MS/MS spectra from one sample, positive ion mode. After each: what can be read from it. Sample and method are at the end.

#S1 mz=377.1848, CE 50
++++, > 60 % | 72.0807 [C4H10N+]
+++, 25–60 % | 228.4170
++, 5–25 % | 129.1016 [C6H13N2O+], 273.6580, 63.4452, 60.6048, 157.2715
C15H29N4O5S+; most likely C15H28N4O5S as [M+H]+. No structure assigned. Likely class: Polypeptides. Retention time: 346 s.

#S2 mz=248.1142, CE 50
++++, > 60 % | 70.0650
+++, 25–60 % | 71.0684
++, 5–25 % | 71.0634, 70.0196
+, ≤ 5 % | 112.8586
[M+H]+ of C10H18N2O3S; a weak lead is Methionylproline, CSCCC(N)C(=O)N1CCCC1C(=O)O or something close to it. The selected precursor is its M+1 isotope peak. Retention time: 347 s.

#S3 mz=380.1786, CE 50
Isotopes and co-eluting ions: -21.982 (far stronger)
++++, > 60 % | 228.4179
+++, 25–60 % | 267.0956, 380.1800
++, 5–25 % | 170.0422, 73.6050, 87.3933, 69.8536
The ion is C16H27N3NaO6+. A better scan would help confirm this. Some main peaks are unassigned, so the spectrum may be mixed. Retention time: 421 s.

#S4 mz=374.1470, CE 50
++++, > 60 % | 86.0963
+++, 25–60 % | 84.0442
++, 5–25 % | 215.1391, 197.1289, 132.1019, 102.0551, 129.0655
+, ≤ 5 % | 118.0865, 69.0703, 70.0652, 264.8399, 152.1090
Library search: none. No formula scored well. By mass alone: 132.1019 C6H14NO2+, 129.0655 C5H9N2O2+, 102.0551 C4H8NO2+, 86.0963 C5H12N+, 84.0442 C4H6NO+. Commonly read as 86.0963 (leucine or isoleucine immonium), 84.0442 (glutamate or glutamine fragment), though other structures fit. The spectrum may be mixed. Retention time: 302 s.

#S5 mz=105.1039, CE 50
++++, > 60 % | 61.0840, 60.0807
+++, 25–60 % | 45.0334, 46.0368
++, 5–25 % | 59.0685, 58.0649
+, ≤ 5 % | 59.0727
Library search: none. No formula scored well. By mass alone: 60.0807 C3H10N+, 58.0649 C3H8N+, 45.0334 C2H5O+. The spectrum may be mixed. Retention time: 215 s.

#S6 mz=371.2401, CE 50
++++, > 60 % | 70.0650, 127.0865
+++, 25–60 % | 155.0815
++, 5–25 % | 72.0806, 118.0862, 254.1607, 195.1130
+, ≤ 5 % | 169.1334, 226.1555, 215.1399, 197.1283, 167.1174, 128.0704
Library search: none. Tentative formulas, best first: C16H31N6O4+, score 0.32. By mass alone: 155.0815 C7H11N2O2+, 127.0865 C6H11N2O+, 118.0862 C5H12NO2+, 72.0806 C4H10N+, 70.0650 C4H8N+. Commonly read as 70.0650 (proline immonium), though other structures fit. The spectrum may be mixed. Retention time: 305 s.

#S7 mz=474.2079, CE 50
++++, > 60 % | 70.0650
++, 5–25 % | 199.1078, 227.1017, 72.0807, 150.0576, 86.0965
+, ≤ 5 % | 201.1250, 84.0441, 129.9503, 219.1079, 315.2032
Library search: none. No formula scored well. By mass alone: 86.0965 C5H12N+, 72.0807 C4H10N+, 70.0650 C4H8N+. Commonly read as 70.0650 (proline immonium), though other structures fit. Retention time: 403 s.

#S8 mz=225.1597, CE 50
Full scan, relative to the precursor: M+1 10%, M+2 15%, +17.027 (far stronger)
++++, > 60 % | 86.0963 [C5H12N+ (loss of C7H9NO2)], 84.0806 [C5H10N+ (loss of C7H11NO2)], 225.1595 [C12H21N2O2+ (precursor)], 85.0395 [C3H5N2O+ (loss of C9H16O)], 141.1021 [C7H13N2O+ (loss of C5H8O)]
+++, 25–60 % | 112.0756 [C6H10NO+ (loss of C6H11NO)], 69.0697 [C5H9+ (loss of C7H12N2O2)], 197.1646 [C11H21N2O+ (loss of CO)], 113.1073 [C6H13N2+ (loss of C6H8O2)], 152.1432 [C10H18N+ (loss of C2H3NO2)], 113.0345 [C4H5N2O2+ (loss of C8H16)], 96.0807 [C6H10N+ (loss of C6H11NO2)]
++, 5–25 % | 67.0540 [C5H7+ (loss of C7H14N2O2)], 73.0396 [C2H5N2O+ (loss of C10H16O)], 170.1042, 95.0489 [C6H7O+ (loss of C6H14N2O)], 85.0646 [C5H9O+ (loss of C7H12N2O)], 124.0752 [C7H10NO+ (loss of C5H11NO)], 84.0442 [C4H6NO+ (loss of C8H15NO)], 57.0698 [C4H9+ (loss of C8H12N2O2)], 70.0648 [C4H8N+ (loss of C8H13NO2)], 180.1392, 111.0550 [C5H7N2O+ (loss of C7H14O)]
+, ≤ 5 % | 169.0966 [C8H13N2O2+ (loss of C4H8)], 114.0424, 97.0642, 98.0601, 98.0967, 56.0493, 207.1122
C12H21N2O2+; most likely C12H20N2O2 as [M+H]+. No structure assigned. Retention time: 270 s.

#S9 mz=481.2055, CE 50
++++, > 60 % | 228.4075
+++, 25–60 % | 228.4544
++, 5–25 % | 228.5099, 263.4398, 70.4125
The ion is C20H34KN4O7+. This ion alone may not settle the call. Some main peaks are unassigned, so the spectrum may be mixed. Retention time: 375 s.

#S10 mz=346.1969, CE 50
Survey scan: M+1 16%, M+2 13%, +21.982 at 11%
++++, > 60 % | 86.0963 [C5H12N+], 72.0808 [C4H10N+]
++, 5–25 % | 185.1650 [C10H21N2O+ (loss of C5H7NO5)], 55.0543 [C4H7+], 95.0601 [C5H7N2+], 187.1084 [C8H15N2O3+ (loss of C7H13NO3)], 247.2313, 73.9000, 242.0776, 194.8837, 248.2584, 185.1417
[M+H]+ of C15H27N3O6; a weak lead is Leu-Asp-Val, CC(C)CC(N)C(=O)NC(CC(=O)O)C(=O)NC(C(=O)O)C(C)C or something close to it. Retention time: 392 s.

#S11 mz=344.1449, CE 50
++++, > 60 % | 141.1021 [C7H13N2O+], 70.0650 [C4H8N+]
+++, 25–60 % | 211.1080 [C10H15N2O3+ (loss of C4H7NO4)], 86.0965 [C5H12N+], 85.0397 [C3H5N2O+], 113.1071 [C6H13N2+], 72.0807 [C4H10N+]
++, 5–25 % | 245.3076, 132.9482, 206.2074
Tentative composition C14H22N3O7+. The call may need more than this one scan. The spectrum may be mixed. Retention time: 362 s.

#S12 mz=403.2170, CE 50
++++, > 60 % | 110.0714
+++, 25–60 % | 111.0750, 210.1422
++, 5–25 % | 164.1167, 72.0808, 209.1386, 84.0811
[M+H]+ of C20H27N5O4; a weak lead is CC(C)C(NC(=O)C(N)Cc1cnc[nH]1)C(=O)NC(Cc1ccccc1)C(=O)O or something close to it. The selected precursor is its M+1 isotope peak. Retention time: 425 s.

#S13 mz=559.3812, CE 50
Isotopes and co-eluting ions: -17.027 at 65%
++++, > 60 % | 70.0651 [C4H8N+]
+++, 25–60 % | 86.0966 [C5H12N+], 304.8078, 400.3523 [C22H46N3O3+ (loss of C4H5N3O4)], 161.0539, 193.8362, 252.1167, 110.9955 [C4HNO3+•]
C26H51N6O7+; most likely C26H47N5O7 as [M+NH4]+. No structure assigned. A better scan would help confirm this. Retention time: 272 s.

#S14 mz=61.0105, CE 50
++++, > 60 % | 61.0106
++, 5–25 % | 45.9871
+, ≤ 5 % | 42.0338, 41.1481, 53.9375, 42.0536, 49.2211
Reads as inorganic or metal-containing ion. Retention time: 371 s.

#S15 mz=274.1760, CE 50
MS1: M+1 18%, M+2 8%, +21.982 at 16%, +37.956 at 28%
++++, > 60 % | 72.0806 [C4H10N+]
+++, 25–60 % | 129.1020 [C6H13N2O+ (loss of C6H11NO3)]
++, 5–25 % | 55.0542 [C4H7+], 118.0867 [C5H12NO2+ (loss of C7H12N2O2)]
C12H24N3O4+; most likely C12H23N3O4 as [M+H]+. No structure assigned. Retention time: 357 s.
Possible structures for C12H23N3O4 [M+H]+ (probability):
  Gly-Val-Val, CC(C)C(NC(=O)C(NC(=O)CN)C(C)C)C(=O)O 15%
  none of these 85%

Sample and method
Source: Escherichia coli
MS platform: Thermo Orbitrap Exploris 240
Material: culture supernatant
Dose: 4x MIC
Time: 0 h
Strain: clinical isolate
Dataset: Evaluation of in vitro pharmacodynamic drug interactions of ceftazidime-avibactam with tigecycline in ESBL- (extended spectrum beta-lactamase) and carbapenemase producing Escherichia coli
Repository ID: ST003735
